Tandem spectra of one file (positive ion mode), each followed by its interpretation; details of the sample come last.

{"id": "S1", "precMz": 313.0955, "z": "1+", "peaks": {"107.0605": 2, "155.0725": 3, "156.0802": 1, "170.0708": 2, "171.0789": 2, "171.0919": 2, "184.0738": 5, "185.0820": [8, "C10H9N4+"], "192.9099": 2, "199.0965": 2, "204.0322": 2, "210.9219": 3, "219.0432": [14, "C10H8ClN4+ loss of C5H6N2"], "220.0509": [10, "C10H9ClN4+•"], "237.0297": 6, "238.9163": 2, "248.8995": 2, "249.1129": [18, "C15H13N4+ loss of HClN2"], "250.1215": 2, "266.9111": 2, "277.1194": [3, "C15H13N6+ loss of HCl"], "278.1271": [69, "C15H14N6+•"], "313.0957": [100, "C15H14ClN6+ precursor"]}}
Assignment: Best ion formula, uncertain: C15H14ClN6+. Confidence 0.71. RT = 3.0 min

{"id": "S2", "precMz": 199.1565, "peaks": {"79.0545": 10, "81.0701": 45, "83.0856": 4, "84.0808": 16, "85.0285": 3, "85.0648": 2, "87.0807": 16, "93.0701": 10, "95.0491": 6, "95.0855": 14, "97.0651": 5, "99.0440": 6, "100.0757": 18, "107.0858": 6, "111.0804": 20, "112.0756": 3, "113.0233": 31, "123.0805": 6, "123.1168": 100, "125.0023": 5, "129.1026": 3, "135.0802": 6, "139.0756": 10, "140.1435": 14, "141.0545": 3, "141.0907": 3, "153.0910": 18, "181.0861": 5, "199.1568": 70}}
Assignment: By mass alone: 140.1435 C9H18N+, 123.1168 C9H15+, 100.0757 C5H10NO+, 84.0808 C5H10N+. Often a marker: 84.0808 (lysine or pipecolate immonium); isomers are possible. RT = 1.6 min

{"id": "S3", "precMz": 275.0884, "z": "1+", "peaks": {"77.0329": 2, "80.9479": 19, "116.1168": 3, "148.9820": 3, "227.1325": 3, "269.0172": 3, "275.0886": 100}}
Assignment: Best ion formula, uncertain: C13H16NaO5+. Another ion of the same compound would help confirm this. RT = 3.6 min

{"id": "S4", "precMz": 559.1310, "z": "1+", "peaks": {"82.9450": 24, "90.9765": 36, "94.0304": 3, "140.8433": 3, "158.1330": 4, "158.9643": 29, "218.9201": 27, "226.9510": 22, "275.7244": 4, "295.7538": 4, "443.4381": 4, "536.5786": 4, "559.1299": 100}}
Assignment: Not annotated. RT = 6.7 min

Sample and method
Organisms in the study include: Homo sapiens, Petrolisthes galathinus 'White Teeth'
Acquired on: Q Exactive
Extract: methanol-water (1:1)
Method: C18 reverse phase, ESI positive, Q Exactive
Project: phase2 1000 teeth
